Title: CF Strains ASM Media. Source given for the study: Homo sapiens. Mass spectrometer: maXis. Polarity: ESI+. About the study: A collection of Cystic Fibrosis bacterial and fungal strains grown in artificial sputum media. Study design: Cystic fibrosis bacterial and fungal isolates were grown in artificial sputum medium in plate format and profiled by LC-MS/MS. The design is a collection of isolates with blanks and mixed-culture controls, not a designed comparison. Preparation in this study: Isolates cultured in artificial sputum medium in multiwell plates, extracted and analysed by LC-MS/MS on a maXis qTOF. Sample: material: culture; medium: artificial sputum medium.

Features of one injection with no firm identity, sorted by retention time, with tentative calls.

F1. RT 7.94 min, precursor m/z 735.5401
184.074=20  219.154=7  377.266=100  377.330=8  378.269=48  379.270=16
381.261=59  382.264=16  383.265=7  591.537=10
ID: Ion formula probably C42H76N2O6P+. This scan alone may not settle the call.

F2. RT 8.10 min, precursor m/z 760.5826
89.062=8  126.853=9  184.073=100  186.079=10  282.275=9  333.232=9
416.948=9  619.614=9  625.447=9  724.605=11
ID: Likely the lipid PC 34:1 (C42H82NO8P, [M+H]+).
Assigned peaks: m/z 184.073 C5H15NO4P+

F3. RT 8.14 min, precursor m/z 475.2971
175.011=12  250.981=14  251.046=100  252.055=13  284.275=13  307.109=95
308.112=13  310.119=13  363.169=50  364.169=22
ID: Ion C28H44O4P+, likely [M+H]+ of C28H43O4P; structure open. Likely class: Organic phosphoric acids and derivatives.
Assigned peaks: m/z 251.046 C12H12O4P+; m/z 307.109 C16H20O4P+; m/z 363.169 C20H28O4P+
Chance of each structure for C28H43O4P [M+H]+: 0.20 CC(C)(C)CC(C)(C)c1ccc(OP(=O)(O)Oc2ccc(C(C)(C)CC(C)(C)C)cc2)cc1; 0.04 bis(4-octylphenyl) hydrogen phosphate, CCCCCCCCc1ccc(OP(=O)(O)Oc2ccc(CCCCCCCC)cc2)cc1; 0.04 bis(2,4-ditert-butylphenyl) hydrogen phosphate, CC(C)(C)c1ccc(OP(=O)(O)Oc2ccc(C(C)(C)C)cc2C(C)(C)C)c(C(C)(C)C)c1; 0.72 none of these

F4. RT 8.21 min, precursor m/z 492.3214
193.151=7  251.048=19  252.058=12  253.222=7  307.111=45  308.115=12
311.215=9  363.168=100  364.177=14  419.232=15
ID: Ion formula probably C30H42N3O3+.
Assigned peaks: m/z 363.168 C22H23N2O3+; m/z 419.232 C26H31N2O3+

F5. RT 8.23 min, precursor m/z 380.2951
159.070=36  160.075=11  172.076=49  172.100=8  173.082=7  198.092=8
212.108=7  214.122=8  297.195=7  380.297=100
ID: Ion formula probably C26H38NO+.

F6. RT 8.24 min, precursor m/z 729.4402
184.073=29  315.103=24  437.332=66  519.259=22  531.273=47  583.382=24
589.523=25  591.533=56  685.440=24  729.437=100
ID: Neutral losses: C6H10O4 to 583.382.

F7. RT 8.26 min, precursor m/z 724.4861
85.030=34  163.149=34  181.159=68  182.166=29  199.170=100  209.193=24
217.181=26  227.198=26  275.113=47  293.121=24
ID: Ion formula probably C36H70NO13+.
Assigned peaks: m/z 85.030 C4H5O2+; m/z 163.149 C12H19+; m/z 181.159 C12H21O+; m/z 199.170 C12H23O2+; m/z 217.181 C12H25O3+; m/z 275.113 C12H19O7+; m/z 293.121 C12H21O8+
Chance of each structure for C36H66O13 [M+NH4]+: 0.13 CCCCCCOC(=O)CCCCCCCC=CCCCCCCC(C)OC1OC(CO)C(O)C(O)C1OC1OC(CO)C(O)C(O)C1O; 0.06 CCCCCCCCCC(CC(=O)O)OC(=O)CC(CCCCCCCCC)OC1OC(C)C(O)C(O)C1OC1OC(C)C(O)C(O)C1O; 0.05 CCCCCCCCCCCC(=O)OCC1OC(COC(=O)CCCCCCCCCCC)(OC2OC(CO)C(O)C(O)C2O)C(O)C1O; 0.04 CCCCCCCCCCCC(=O)OCC1OC(OC2(COC(=O)CCCCCCCCCCC)OC(CO)C(O)C2O)C(O)C(O)C1O; 0.03 CCCCCCCCCCC(CC(=O)OC(CCCCCCCC)CC(=O)O)OC1OC(C)C(O)C(O)C1OC1OC(C)C(O)C(O)C1O; 0.69 none of these

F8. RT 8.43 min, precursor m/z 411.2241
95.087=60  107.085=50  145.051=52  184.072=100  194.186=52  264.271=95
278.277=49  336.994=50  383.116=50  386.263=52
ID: Fragments with one fitting formula: 95.087 C7H11+.
